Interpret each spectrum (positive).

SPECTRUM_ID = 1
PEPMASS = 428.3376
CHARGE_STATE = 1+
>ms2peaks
(88.112, 8) = C5H14N+
(105.070, 6) = C8H9+
(133.065, 7) = C9H9O+
(149.096, 3)
(184.133, 3)
(192.138, 9) = C12H18NO+
(198.149, 4) = C11H20NO2+
(198.185, 11) = C12H24NO+
(200.201, 7) = C12H26NO+
(254.211, 29) = C15H28NO2+
(255.215, 5)
(272.222, 100) = C15H30NO3+
(273.225, 19)
(291.195, 14)
(350.305, 3)
(410.327, 17) = C24H44NO4+ loss of H2O
(411.330, 5)
(428.337, 17) = precursor
ID: Tentative composition C24H46NO5+. This scan alone may not settle the call. Confidence 0.83. Eluted at 4.1 min.

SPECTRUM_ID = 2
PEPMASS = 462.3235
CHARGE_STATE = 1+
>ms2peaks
(81.070, 9) = C6H9+
(105.070, 100) = C8H9+
(106.073, 9)
(121.065, 43) = C8H9O+
(122.068, 14)
(122.097, 11) = C8H12N+
(208.134, 17) = C12H18NO2+
(209.136, 12)
(232.170, 19) = C15H22NO+
(288.195, 31) = C18H26NO2+
(291.195, 19) = C18H27O3+
(306.206, 28) = C18H28NO3+
(320.222, 81) = C19H30NO3+
(321.225, 19)
(384.290, 7) = C25H38NO2+ loss of C2H6O3
(444.311, 42) = C27H42NO4+ loss of H2O
(445.315, 15)
(462.325, 17) = precursor
ID: Tentative composition C27H44NO5+. This scan alone may not settle the call. Confidence 0.70. Eluted at 4.3 min.

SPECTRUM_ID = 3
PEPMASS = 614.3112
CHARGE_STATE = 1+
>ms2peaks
(81.070, 9) = C6H9+
(168.084, 15) = C9H14NS+
(231.043, 11)
(256.136, 6) = C13H22NO2S+
(264.141, 6) = C15H22NOS+
(270.103, 16) = C18H12N3+
(271.110, 6) = C12H19N2O3S+
(275.200, 10) = C18H27O2+
(296.167, 44) = C16H26NO2S+
(297.170, 9)
(364.231, 6) = C21H34NO2S+
(382.241, 8) = C21H36NO3S+
(398.187, 30) = C19H30N2O5S+•
(399.192, 13)
(467.257, 100) = C24H39N2O5S+
(468.261, 35)
(469.257, 8)
(539.278, 12) = C27H43N2O7S+ loss of C2H5NO2
ID: Likely formula C29H47N3O9S ([M+H]+, ion C29H48N3O9S+). Likely class: Carboxylic acids and derivatives. This ion alone may not settle the call. Confidence 0.81. Eluted at 4.3 min.

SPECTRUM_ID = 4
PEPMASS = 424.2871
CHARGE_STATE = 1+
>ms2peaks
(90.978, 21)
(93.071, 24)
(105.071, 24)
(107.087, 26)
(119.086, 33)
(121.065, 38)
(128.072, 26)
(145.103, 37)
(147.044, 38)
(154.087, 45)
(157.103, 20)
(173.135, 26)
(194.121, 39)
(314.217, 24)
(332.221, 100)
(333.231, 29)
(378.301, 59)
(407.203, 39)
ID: Tentative composition C27H38NO3+. This scan alone may not settle the call. Eluted at 4.2 min.

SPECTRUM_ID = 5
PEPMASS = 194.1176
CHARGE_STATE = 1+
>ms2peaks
(79.054, 3) = C6H7+
(81.070, 6) = C6H9+
(93.070, 5) = C7H9+
(95.049, 2) = C6H7O+ loss of C5H9NO
(95.085, 3) = C7H11+ loss of C4H5NO2
(107.049, 4) = C7H7O+ loss of C4H9NO
(107.085, 2) = C8H11+ loss of C3H5NO2
(109.101, 3) = C8H13+ loss of C3H3NO2
(113.964, 13)
(131.974, 6)
(135.044, 55) = C8H7O2+ loss of C3H9N
(135.117, 3) = C10H15+ loss of CHNO2
(136.047, 6)
(149.133, 3)
(150.055, 10) = C8H8NO2+ loss of C3H8
(166.050, 6)
(178.050, 14)
(194.118, 100) = precursor
ID: Likely formula C11H15NO2 ([M+H]+, ion C11H16NO2+). Confidence 0.72. Eluted at 4.2 min.

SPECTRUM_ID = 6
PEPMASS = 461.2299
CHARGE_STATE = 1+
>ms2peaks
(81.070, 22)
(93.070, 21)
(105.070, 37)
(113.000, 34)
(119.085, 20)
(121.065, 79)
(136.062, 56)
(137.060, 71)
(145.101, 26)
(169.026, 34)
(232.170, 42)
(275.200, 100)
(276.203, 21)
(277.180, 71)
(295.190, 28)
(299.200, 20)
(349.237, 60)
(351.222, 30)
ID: Low-mass fragments fit 145.101 C11H13+, 119.085 C9H11+, 105.070 C8H9+, 93.070 C7H9+, 81.070 C6H9+. Eluted at 4.1 min.

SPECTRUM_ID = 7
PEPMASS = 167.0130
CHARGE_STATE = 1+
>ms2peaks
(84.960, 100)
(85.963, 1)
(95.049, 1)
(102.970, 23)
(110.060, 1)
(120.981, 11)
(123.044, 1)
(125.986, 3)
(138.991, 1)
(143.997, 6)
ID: Likely inorganic or metal-containing ion. Confidence 0.80. Eluted at 4.0 min.

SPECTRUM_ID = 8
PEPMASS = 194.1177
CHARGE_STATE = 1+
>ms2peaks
(79.054, 3) = C6H7+
(81.070, 11) = C6H9+
(93.070, 8) = C7H9+
(95.086, 4) = C7H11+ loss of C4H5NO2
(107.049, 5) = C7H7O+ loss of C4H9NO
(107.086, 4) = C8H11+ loss of C3H5NO2
(113.964, 12)
(131.974, 7)
(133.101, 3) = C10H13+ loss of CH3NO2
(135.044, 55) = C8H7O2+ loss of C3H9N
(135.117, 5) = C10H15+ loss of CHNO2
(136.047, 5)
(149.133, 4)
(150.055, 8) = C8H8NO2+ loss of C3H8
(159.117, 3)
(166.050, 8)
(178.050, 12)
(194.118, 100) = precursor
ID: Likely formula C11H15NO2 ([M+H]+, ion C11H16NO2+). Confidence 0.71. Eluted at 4.1 min.

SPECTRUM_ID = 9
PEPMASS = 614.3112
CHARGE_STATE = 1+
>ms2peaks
(81.070, 6) = C6H9+
(93.070, 8) = C7H9+
(107.085, 6) = C8H11+
(224.114, 7) = C8H18NO6+
(231.047, 5)
(242.121, 23) = C12H20NO2S+
(275.201, 5) = C18H27O2+
(282.151, 15) = C15H24NO2S+
(284.120, 5)
(350.216, 20)
(351.223, 5)
(358.157, 11) = C16H26N2O5S+•
(368.226, 8) = C20H34NO3S+
(398.186, 9)
(467.257, 100) = C24H39N2O5S+
(468.261, 33)
(469.257, 8)
(525.261, 6) = C26H41N2O7S+ loss of C3H7NO2
ID: Likely formula C29H47N3O9S ([M+H]+, ion C29H48N3O9S+). Likely class: Carboxylic acids and derivatives. This scan alone may not settle the call. Confidence 0.75. Eluted at 4.0 min.

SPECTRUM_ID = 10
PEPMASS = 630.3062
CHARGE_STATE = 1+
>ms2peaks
(81.070, 11) = C6H9+
(99.055, 27) = C4H7N2O+
(130.050, 38) = C5H8NO3+
(131.045, 19) = C4H7N2O3+
(145.061, 100) = C5H9N2O3+
(155.084, 11)
(177.033, 100)
(181.061, 43) = C8H9N2O3+
(199.071, 27) = C8H11N2O4+
(256.092, 21) = C10H14N3O5+
(274.103, 21) = C10H16N3O6+
(275.200, 25) = C18H27O2+
(288.065, 14)
(306.074, 28) = C10H16N3O6S+
(307.226, 10) = C19H31O3+
(322.071, 17)
(465.241, 11) = C24H37N2O5S+
(483.262, 14) = C22H43O9S+
ID: Tentative composition C29H48N3O10S+. Confidence 0.63. Eluted at 4.1 min.

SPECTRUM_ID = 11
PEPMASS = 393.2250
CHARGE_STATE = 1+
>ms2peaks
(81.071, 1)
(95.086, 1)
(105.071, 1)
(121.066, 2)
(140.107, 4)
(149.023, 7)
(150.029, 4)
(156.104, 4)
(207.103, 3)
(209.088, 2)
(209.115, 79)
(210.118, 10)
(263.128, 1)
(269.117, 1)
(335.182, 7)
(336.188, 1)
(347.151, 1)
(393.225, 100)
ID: Tentative composition C22H33O6+. This scan alone may not settle the call. Eluted at 4.3 min.

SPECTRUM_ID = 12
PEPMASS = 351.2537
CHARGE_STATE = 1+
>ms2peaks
(79.054, 16) = C6H7+
(81.070, 22) = C6H9+
(93.070, 25) = C7H9+
(105.070, 18) = C8H9+
(107.086, 17) = C8H11+
(111.044, 17) = C6H7O2+
(119.086, 21) = C9H11+
(121.101, 22)
(133.101, 21) = C10H13+
(135.117, 20) = C10H15+
(137.060, 100) = C8H9O2+
(147.117, 26) = C11H15+
(161.133, 21) = C12H17+
(191.070, 27) = C11H11O3+
(231.175, 16) = C16H23O+
(259.205, 36) = C18H27O+ loss of C3H8O3
(277.179, 36) = C17H25O3+ loss of C4H10O
(351.258, 16)
ID: Tentatively the lipid MG 18:4 (C21H34O4, [M+H]+). Confidence 0.52. Eluted at 4.1 min.

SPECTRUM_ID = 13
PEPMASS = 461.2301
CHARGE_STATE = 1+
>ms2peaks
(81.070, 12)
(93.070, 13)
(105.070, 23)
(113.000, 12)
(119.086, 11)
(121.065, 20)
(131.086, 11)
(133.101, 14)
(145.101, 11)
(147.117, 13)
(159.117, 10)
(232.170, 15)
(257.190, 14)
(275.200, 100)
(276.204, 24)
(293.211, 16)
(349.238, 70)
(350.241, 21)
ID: Low-mass fragments fit 159.117 C12H15+, 147.117 C11H15+, 145.101 C11H13+, 133.101 C10H13+, 131.086 C10H11+, 121.065 C8H9O+, 119.086 C9H11+, 105.070 C8H9+, 93.070 C7H9+, 81.070 C6H9+. Eluted at 4.0 min.

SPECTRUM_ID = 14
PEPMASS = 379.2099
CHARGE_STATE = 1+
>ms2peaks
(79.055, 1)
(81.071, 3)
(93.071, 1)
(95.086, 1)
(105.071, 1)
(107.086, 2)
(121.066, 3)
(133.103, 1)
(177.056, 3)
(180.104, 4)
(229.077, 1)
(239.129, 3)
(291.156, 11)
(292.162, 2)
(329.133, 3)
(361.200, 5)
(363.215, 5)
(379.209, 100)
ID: Tentative composition C19H32NaO6+. This ion alone may not settle the call. Eluted at 4.2 min.

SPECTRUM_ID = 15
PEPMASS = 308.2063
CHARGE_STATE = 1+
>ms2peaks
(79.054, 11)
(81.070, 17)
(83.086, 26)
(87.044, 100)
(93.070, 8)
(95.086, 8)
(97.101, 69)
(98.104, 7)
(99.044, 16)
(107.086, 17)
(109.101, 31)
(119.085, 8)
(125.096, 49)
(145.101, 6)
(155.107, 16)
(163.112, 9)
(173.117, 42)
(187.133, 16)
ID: Ranked ion formulas (unconfirmed): C14H30NO6+ 0.78. If right, neutral C14H26O6, [M+NH4]+. If C14H30NO6+: fragments: 187.133 C10H19O3+, 173.117 C9H17O3+, 163.112 C11H15O+, 155.107 C9H15O2+, 145.101 C11H13+, 125.096 C8H13O+, 119.085 C9H11+, 109.101 C8H13+, 107.086 C8H11+, 99.044 C5H7O2+, 97.101 C7H13+, 95.086 C7H11+, 93.070 C7H9+, 87.044 C4H7O2+, 83.086 C6H11+, 81.070 C6H9+, 79.054 C6H7+. Eluted at 4.1 min.

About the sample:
Source: Zea mays with Bacillus subtilis
MS platform: Q-Exactive
Preparation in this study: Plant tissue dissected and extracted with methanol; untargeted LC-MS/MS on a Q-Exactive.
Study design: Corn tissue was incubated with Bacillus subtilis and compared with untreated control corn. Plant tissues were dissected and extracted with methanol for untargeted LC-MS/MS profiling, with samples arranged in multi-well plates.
Material: corn plant tissue
Extract: methanol
Treatment: Bacillus subtilis inoculation
Data set: Corn-Bacillus Interaction V
Repository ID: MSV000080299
